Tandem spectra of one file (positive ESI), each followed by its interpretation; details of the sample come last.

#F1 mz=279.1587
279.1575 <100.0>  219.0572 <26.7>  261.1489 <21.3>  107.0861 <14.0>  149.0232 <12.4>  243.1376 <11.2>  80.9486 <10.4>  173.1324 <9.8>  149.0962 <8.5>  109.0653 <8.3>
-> Mass differences fit H2O to 261.1489, 2 H2O to 243.1376. Small ions: 173.1324 C13H17+, 149.0962 C10H13O+, 109.0653 C7H9O+, 107.0861 C8H11+. Elutes at 6.9 min.

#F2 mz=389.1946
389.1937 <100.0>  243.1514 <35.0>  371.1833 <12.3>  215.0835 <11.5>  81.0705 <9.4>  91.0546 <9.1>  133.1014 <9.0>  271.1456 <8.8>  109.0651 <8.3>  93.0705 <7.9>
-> Small ions: 109.0651 C7H9O+, 93.0705 C7H9+, 91.0546 C7H7+, 81.0705 C6H9+. Commonly read as 91.0546 (benzyl or tropylium), though other structures fit. Elutes at 7.8 min.

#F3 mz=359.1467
343.1532 <100.0>  343.1917 <56.0>  297.1486 <48.2>  325.1442 <47.5>  315.1591 <42.5>  301.1438 <42.2>[C18H21O4+]  107.0858 <40.6>[C8H11+]  299.1635 <39.6>  131.0856 <37.4>[C10H11+]  81.0705 <36.8>[C6H9+]
-> Tentative composition C18H24NaO6+. Estimated probability 0.60. Elutes at 6.5 min.

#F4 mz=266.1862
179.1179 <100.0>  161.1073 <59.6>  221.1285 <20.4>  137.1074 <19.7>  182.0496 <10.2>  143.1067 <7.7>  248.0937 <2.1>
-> Mass differences fit C2H7N to 221.1285. Formula candidates: C14H24N3O2+ (79% of fragment height). Top candidate: [M+H]+ of C14H23N3O2. Under C14H24N3O2+: fragments: 221.1285 C12H17N2O2+, 179.1179 C10H15N2O+, 161.1073 C10H13N2+, 143.1067 C8H15O2+, 137.1074 C8H13N2+. Elutes at 4.7 min.

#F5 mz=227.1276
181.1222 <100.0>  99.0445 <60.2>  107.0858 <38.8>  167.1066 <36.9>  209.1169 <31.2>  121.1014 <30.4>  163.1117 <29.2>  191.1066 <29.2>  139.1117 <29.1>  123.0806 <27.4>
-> Mass differences fit H2O to 209.1169, CH2O2 to 181.1222, C2H4O2 to 167.1066, CH2O2 + H2O to 163.1117. Small ions: 123.0806 C8H11O+, 107.0858 C8H11+, 99.0445 C5H7O2+. Elutes at 5.6 min.

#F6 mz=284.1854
239.1276 <100.0>[C13H19O4+]  249.1119 <78.6>  221.1174 <67.6>[C13H17O3+]  267.1228 <59.8>  207.1016 <45.5>[C12H15O3+]  137.0962 <43.3>[C9H13O+]  125.0964 <39.2>[C8H13O+]  225.1122 <36.0>[C12H17O4+]  249.1486 <33.0>[C15H21O3+]  179.1063 <29.4>[C11H15O2+]
-> C15H26NO4+; most likely C15H22O4 as [M+NH4]+. No structure assigned. Estimated probability 0.79. Elutes at 6.0 min.

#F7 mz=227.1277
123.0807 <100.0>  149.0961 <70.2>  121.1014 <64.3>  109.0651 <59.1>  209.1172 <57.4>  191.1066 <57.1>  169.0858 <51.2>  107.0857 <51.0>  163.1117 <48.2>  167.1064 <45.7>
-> Mass differences fit H2O to 209.1172, 2 H2O to 191.1066, C2H4O2 to 167.1064, CH2O2 + H2O to 163.1117. Small ions: 149.0961 C10H13O+, 123.0807 C8H11O+, 109.0651 C7H9O+, 107.0857 C8H11+. Elutes at 4.9 min.

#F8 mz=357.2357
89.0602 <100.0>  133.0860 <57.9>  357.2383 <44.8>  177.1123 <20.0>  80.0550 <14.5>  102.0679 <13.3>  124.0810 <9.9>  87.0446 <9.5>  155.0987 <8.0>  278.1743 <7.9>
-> Small ions: 89.0602 C4H9O2+, 87.0446 C4H7O2+. Commonly read as 89.0602 (polyethylene glycol unit), though other structures fit. Elutes at 4.8 min.

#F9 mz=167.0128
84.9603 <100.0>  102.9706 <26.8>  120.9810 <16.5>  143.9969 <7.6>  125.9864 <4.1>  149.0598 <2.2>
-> Reads as inorganic or metal-containing ion. Estimated probability 0.80. Elutes at 7.5 min.

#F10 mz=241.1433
223.1080 <100.0>  223.1329 <52.9>[C13H19O3+]  163.0869 <44.0>  208.0843 <26.9>  241.1416 <26.7>[C13H21O4+ precursor]  181.1219 <25.4>[C11H17O2+]  205.1225 <24.7>[C13H17O2+]  151.0865 <24.2>  121.1014 <24.1>  107.0859 <23.1>[C8H11+]
-> C13H21O4+; most likely C13H20O4 as [M+H]+. No structure assigned. Estimated probability 0.79. Elutes at 5.0 min.

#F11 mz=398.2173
345.1697 <100.0>[C20H25O5+]  363.1427 <75.6>  363.1810 <69.0>[C20H27O6+]  317.1379 <52.3>[C18H21O5+]  381.1518 <50.8>  327.1590 <44.7>[C20H23O4+]  335.1483 <43.4>  303.1590 <39.9>[C18H23O4+]  345.1323 <39.4>  317.1750 <38.1>[C19H25O4+]
-> C20H32NO7+; most likely C20H28O7 as [M+NH4]+. No structure assigned. A better scan would help confirm this. Estimated probability 0.87. Elutes at 5.6 min.

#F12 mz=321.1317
321.1311 <100.0>[C15H22NaO6+ precursor]  277.1407 <19.1>[C14H22NaO4+]  303.0923 <15.0>  303.1596 <13.6>  303.1235 <13.4>  216.0892 <13.1>  275.1288 <11.3>  145.1015 <8.1>  105.0702 <8.0>[C8H9+]  285.1486 <7.7>
-> Tentative composition C15H22NaO6+. Estimated probability 0.72. Elutes at 5.4 min.

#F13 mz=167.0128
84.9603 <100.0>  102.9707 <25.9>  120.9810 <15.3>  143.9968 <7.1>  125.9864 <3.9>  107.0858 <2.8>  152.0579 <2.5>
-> Reads as inorganic or metal-containing ion. Estimated probability 0.80. Elutes at 5.6 min.

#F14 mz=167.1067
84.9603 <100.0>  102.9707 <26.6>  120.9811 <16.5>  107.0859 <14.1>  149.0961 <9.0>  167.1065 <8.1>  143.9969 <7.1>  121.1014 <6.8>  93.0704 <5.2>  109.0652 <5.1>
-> C10H15O2+; most likely C10H14O2 as [M+H]+. No structure assigned. Some main peaks are unassigned, so the spectrum may be mixed. Elutes at 4.5 min.

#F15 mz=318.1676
89.0602 <100.0>[C4H9O2+]  107.0262 <92.8>[C4H8ClO+]  301.1408 <84.1>  133.0860 <64.4>  188.0705 <64.2>  151.0520 <59.5>[C6H12ClO2+]  86.0970 <58.6>  205.0977 <35.1>  195.0783 <34.6>  177.1122 <12.5>
-> Tentative composition C12H29ClNO6+. Estimated probability 0.84. Elutes at 4.5 min.

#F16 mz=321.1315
321.1313 <100.0>[C15H22NaO6+ precursor]  303.1223 <22.5>  303.1595 <12.5>  191.1056 <8.7>[C10H16NaO2+]  275.1281 <7.6>  261.1479 <6.1>  257.1538 <5.8>  229.1208 <5.6>[C13H18NaO2+]  145.1009 <5.3>  107.0858 <5.0>[C8H11+]
-> Tentative composition C15H22NaO6+. Estimated probability 0.61. Elutes at 5.0 min.

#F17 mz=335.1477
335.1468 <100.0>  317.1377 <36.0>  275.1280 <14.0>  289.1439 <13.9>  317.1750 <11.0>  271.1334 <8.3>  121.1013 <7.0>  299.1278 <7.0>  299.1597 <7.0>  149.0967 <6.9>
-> Mass differences fit H2O to 317.1377, CH2O2 to 289.1439, C2H4O2 to 275.1280, CH2O2 + H2O to 271.1334. Small ions: 149.0967 C10H13O+. Elutes at 6.0 min.

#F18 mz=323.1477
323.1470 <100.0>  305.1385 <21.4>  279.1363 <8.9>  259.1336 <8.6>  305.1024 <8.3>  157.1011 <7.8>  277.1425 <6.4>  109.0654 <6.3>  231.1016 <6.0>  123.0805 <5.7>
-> Mass differences fit H2O to 305.1385, CH2O2 to 277.1425, CH2O2 + H2O to 259.1336. Small ions: 157.1011 C12H13+, 123.0805 C8H11O+, 109.0654 C7H9O+. Elutes at 4.5 min.

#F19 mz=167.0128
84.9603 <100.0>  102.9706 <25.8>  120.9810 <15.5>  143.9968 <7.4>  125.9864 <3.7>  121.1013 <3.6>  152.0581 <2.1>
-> Reads as inorganic or metal-containing ion. Estimated probability 0.80. Elutes at 6.0 min.

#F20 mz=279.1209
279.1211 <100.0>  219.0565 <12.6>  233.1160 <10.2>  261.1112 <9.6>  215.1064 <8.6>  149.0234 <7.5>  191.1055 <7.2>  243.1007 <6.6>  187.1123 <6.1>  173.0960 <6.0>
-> Mass differences fit H2O to 261.1112, 2 H2O to 243.1007, CH2O2 to 233.1160, CH2O2 + H2O to 215.1064. Elutes at 5.0 min.

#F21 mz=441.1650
405.1886 <100.0>[C20H30NaO7+]  343.1882 <39.9>[C19H28NaO4+]  361.1986 <32.1>[C19H30NaO5+]  387.1782 <17.3>  377.1044 <4.3>  93.0705 <3.8>  95.0496 <3.2>  325.1766 <3.2>  403.1726 <2.9>  105.0703 <2.9>
-> C20H31ClNaO7+; most likely C20H31ClO7 as [M+Na]+. No structure assigned. Estimated probability 0.86. Elutes at 6.0 min.

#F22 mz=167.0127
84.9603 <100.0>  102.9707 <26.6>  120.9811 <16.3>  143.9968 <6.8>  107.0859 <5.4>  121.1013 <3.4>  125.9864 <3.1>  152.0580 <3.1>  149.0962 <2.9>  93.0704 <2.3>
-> Reads as inorganic or metal-containing ion. Estimated probability 0.80. Elutes at 4.8 min.

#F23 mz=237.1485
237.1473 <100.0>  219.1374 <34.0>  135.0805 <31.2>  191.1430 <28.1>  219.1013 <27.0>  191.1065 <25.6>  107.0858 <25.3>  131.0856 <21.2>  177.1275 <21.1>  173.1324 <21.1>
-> Mass differences fit H2O to 219.1374, CH2O2 to 191.1430, C2H6O to 191.1065, C2H4O2 to 177.1275. Small ions: 173.1324 C13H17+, 135.0805 C9H11O+, 131.0856 C10H11+, 107.0858 C8H11+. Elutes at 4.9 min.

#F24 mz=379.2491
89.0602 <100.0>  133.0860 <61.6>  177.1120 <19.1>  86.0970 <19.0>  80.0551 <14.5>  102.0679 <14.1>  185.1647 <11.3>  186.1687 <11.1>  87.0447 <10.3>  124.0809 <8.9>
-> Small ions: 89.0602 C4H9O2+, 87.0447 C4H7O2+, 86.0970 C5H12N+. Commonly read as 89.0602 (polyethylene glycol unit), 86.0970 (leucine or isoleucine immonium), though other structures fit. Elutes at 5.0 min.

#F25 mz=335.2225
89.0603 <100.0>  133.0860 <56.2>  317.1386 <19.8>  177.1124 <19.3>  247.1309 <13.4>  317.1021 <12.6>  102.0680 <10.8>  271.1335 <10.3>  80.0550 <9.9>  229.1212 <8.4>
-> C20H31O4+; most likely C20H30O4 as [M+H]+. No structure assigned. Estimated probability 0.76. Elutes at 4.7 min.

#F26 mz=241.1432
223.1078 <100.0>  205.1224 <56.1>[C13H17O2+]  223.1328 <48.8>[C13H19O3+]  177.1274 <46.3>[C12H17O+]  163.0867 <44.0>  107.0859 <38.0>[C8H11+]  159.1168 <33.4>[C12H15+]  163.1115 <31.6>[C11H15O+]  195.1381 <31.0>[C12H19O2+]  208.0843 <28.2>
-> Ion formula C13H21O4+; adduct and structure open. Estimated probability 1.00. Elutes at 5.7 min.

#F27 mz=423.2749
89.0603 <100.0>  133.0861 <70.6>  177.1124 <19.1>  102.0680 <14.9>  80.0551 <13.6>  87.0444 <13.4>[C4H7O2+]  405.1457 <11.5>  405.1917 <9.5>  221.1377 <7.4>  124.0812 <6.9>
-> Tentative composition C24H39O6+. This spectrum alone may not be enough to confirm it. Estimated probability 0.65. Elutes at 5.2 min.

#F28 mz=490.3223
103.0758 <100.0>[C5H11O2+ (piece *CCOCCOC)]  89.0602 <88.3>[C4H9O2+]  133.0860 <57.0>  147.1016 <35.7>[C7H15O3+ (piece *CCOCCOCCOC)]  177.1123 <15.4>[C8H17O4+]  473.2972 <13.0>[C21H45O11+]  87.0448 <8.9>[C4H7O2+]  86.0971 <8.6>  117.0915 <4.2>[C6H13O2+]  167.0706 <4.0>[C9H11O3+]
-> Likely COCCOCCOCCOCCOCCOCCOCCOCCOCCOCCO (C21H44O11, [M+NH4]+). Class: Organooxygen compounds. Estimated probability 0.74. Elutes at 4.6 min.
Candidates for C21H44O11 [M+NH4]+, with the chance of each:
  COCCOCCOCCOCCOCCOCCOCCOCCOCCOCCO (0.74)
  not listed (0.26)

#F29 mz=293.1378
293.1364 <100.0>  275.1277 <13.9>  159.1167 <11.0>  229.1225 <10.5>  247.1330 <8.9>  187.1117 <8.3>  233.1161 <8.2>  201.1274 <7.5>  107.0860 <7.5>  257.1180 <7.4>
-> Likely calcium adduct ion: CaC13H26O3Na+. Estimated probability 0.51. Elutes at 5.7 min.

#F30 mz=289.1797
226.1801 <100.0>  271.1691 <84.9>[C18H23O2+]  109.0652 <63.1>[C7H9O+]  133.0649 <57.2>[C9H9O+]  119.0857 <52.3>[C9H11+]  289.1798 <49.1>[C18H25O3+ precursor]  105.0703 <36.8>[C8H9+]  90.9772 <32.0>  183.1169 <24.5>[C14H15+]  95.0860 <23.6>[C7H11+]
-> Ion formula C18H25O3+; adduct and structure open. Estimated probability 1.00. Elutes at 7.4 min.

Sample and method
Source given for the study: environmental samples
Mass spectrometer: Q Exactive
Study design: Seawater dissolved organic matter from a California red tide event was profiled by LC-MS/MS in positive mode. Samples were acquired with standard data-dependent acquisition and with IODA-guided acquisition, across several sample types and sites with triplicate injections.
Method: DDA acquisition, positive mode
Material: seawater dissolved organic matter
Study: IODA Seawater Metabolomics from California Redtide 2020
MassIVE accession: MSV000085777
